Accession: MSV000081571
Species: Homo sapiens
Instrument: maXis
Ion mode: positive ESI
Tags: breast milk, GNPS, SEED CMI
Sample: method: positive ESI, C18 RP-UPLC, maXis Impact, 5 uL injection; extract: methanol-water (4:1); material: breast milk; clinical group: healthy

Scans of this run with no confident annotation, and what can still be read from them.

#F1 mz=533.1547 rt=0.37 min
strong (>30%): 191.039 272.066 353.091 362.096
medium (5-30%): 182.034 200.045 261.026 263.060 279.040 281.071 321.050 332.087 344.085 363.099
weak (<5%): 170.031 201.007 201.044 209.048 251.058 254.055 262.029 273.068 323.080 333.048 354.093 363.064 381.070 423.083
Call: Neutral losses: C6H12O6 to 353.091. Ranked ion formulas (unconfirmed): C20H29N4O11S+ 0.09.

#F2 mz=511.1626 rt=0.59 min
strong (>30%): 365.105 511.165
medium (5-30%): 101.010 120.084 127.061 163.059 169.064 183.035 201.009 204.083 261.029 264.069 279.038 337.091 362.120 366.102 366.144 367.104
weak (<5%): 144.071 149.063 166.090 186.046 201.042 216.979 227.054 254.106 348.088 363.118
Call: Likely formula C18H32O15 ([M+Na]+, ion C18H32NaO15+). This scan alone may not settle the call.
Peak formulas, by exact mass: 511.165 = C18H32NaO15+ (precursor); 367.104 = C17H19O9+; 365.105 = C12H22NaO11+; 337.091 = C16H17O8+; 227.054 = C10H11O6+; 169.064 = C12H9O+

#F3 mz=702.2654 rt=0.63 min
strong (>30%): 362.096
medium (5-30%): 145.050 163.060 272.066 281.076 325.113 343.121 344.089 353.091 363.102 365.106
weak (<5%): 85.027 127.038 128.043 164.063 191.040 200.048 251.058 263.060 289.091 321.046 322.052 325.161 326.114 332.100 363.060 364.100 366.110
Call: Not annotated.

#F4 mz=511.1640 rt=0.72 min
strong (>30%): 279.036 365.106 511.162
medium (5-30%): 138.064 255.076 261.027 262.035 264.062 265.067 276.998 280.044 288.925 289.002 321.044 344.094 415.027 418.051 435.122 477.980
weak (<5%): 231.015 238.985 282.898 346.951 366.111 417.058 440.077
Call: Likely formula C18H32O15 ([M+Na]+, ion C18H32NaO15+).
Peak formulas, by exact mass: 511.162 = C18H32NaO15+ (precursor); 365.106 = C12H22NaO11+; 321.044 = C9H14NaO11+; 289.002 = C4H10NaO13+; 280.044 = C9H12O10+•; 279.036 = C9H11O10+; 264.062 = C13H12O6+•

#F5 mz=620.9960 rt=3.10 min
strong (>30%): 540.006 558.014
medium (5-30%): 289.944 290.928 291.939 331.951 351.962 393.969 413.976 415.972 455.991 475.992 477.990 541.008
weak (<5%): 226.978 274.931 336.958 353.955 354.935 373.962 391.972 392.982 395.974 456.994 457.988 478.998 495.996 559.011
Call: Likely inorganic or metal-containing ion.

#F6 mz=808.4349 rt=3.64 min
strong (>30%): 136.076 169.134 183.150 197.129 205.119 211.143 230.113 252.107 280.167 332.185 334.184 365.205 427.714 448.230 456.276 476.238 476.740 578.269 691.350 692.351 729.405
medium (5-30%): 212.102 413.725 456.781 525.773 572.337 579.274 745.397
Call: By mass alone: 169.134 C9H17N2O+, 136.076 C8H10NO+.

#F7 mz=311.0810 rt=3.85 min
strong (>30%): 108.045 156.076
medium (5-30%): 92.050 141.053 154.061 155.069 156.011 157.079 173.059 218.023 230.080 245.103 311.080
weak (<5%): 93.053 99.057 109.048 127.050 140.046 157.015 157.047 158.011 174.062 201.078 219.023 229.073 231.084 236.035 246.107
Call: [M+H]+ of C12H14N4O4S, probably Sulfadimethoxine, COc1cc(NS(=O)(=O)c2ccc(N)cc2)nc(OC)n1. Class: Benzene and substituted derivatives.
Peak formulas, by exact mass: 311.080 = C12H15N4O4S+ (precursor); 245.103 = C12H13N4O2+ (loss of H2O2S); 218.023 = C6H8N3O4S+ (*S(=O)(=O)Nc1cc(OC)nc(OC)n1); 156.076 = C6H10N3O2+ (*Nc1cc(OC)nc(OC)n1); 156.011 = C6H6NO2S+ (*S(=O)(=O)c1ccc(N)cc1); 154.061 = C6H8N3O2+ (*Nc1cc(OC)nc(OC)n1); 127.050 = C5H7N2O2+; 108.045 = C6H6NO+; 92.050 = C6H6N+ (*c1ccc(N)cc1)
Ranked candidates for C12H14N4O4S [M+H]+: Sulfadimethoxine, COc1cc(NS(=O)(=O)c2ccc(N)cc2)nc(OC)n1 (0.78); sulphamoprine, COc1cc(OC)nc(NS(=O)(=O)c2ccc(N)cc2)n1 (0.09); Sulfadoxine, COc1ncnc(NS(=O)(=O)c2ccc(N)cc2)c1OC (0.05); none of these (0.08)

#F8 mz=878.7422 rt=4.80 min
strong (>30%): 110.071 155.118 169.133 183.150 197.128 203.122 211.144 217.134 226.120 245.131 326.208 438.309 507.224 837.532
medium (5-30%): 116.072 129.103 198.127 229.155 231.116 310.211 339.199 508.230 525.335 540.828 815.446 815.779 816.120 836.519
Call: By mass alone: 155.118 C8H15N2O+, 129.103 C6H13N2O+, 110.071 C5H8N3+.

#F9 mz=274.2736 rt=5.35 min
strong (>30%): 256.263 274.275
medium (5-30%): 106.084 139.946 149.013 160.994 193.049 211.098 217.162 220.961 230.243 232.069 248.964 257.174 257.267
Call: Likely formula C16H35NO2 ([M+H]+, ion C16H36NO2+).

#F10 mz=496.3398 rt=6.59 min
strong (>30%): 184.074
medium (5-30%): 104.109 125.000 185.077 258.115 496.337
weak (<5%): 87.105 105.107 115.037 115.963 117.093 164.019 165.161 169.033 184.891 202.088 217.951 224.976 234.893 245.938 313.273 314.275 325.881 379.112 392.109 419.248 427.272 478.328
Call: Composition C24H51NO7P+; not identified further. Class: Glycerophospholipids. This scan alone may not settle the call.
Peak formulas, by exact mass: 496.337 = C24H51NO7P+ (precursor); 313.273 = C19H37O3+; 184.074 = C5H15NO4P+; 125.000 = C2H6O4P+

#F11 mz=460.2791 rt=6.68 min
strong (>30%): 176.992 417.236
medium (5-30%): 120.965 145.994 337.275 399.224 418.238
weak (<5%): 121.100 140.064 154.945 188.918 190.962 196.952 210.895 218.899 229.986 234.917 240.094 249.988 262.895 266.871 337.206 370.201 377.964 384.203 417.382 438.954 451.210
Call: A weak lead: LPE O-16:1, C21H44NO6P, [M+Na]+. This scan alone may not settle the call.
Peak formulas, by exact mass: 417.236 = C19H39NaO6P+ (loss of C2H5N); 176.992 = C3H7NaO5P+

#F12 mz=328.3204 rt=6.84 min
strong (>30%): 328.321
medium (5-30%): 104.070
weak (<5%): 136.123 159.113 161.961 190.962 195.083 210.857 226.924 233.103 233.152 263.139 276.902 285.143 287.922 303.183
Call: Best ion formula, uncertain: C20H42NO2+.
Peak formulas, by exact mass: 328.321 = C20H42NO2+ (precursor); 104.070 = C4H10NO2+

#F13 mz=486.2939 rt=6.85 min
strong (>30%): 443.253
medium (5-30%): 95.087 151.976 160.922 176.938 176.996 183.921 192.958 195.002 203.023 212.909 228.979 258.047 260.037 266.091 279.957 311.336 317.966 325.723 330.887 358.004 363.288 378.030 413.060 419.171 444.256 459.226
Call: A weak lead: LPE O-18:2, C23H46NO6P, [M+Na]+.
Peak formulas, by exact mass: 443.253 = C21H41NaO6P+ (loss of C2H5N); 363.288 = C21H40NaO3+; 195.002 = C3H9NaO6P+

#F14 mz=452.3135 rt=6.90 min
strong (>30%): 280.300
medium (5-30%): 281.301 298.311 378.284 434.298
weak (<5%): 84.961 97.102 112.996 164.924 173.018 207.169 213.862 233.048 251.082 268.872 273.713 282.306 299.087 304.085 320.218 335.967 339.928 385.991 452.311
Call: Best ion formula, uncertain: C22H47NO6P+. This scan alone may not settle the call.
Peak formulas, by exact mass: 452.311 = C22H47NO6P+ (precursor); 298.311 = C19H40NO+; 280.300 = C19H38N+; 97.102 = C7H13+

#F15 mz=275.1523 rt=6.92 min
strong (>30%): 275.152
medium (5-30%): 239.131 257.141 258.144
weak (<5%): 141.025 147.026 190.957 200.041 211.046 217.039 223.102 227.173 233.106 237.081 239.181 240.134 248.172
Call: Neutral losses: H2O to 257.141, 2 H2O to 239.131. Ranked ion formulas (unconfirmed): C13H24ClN2O2+ 0.14.
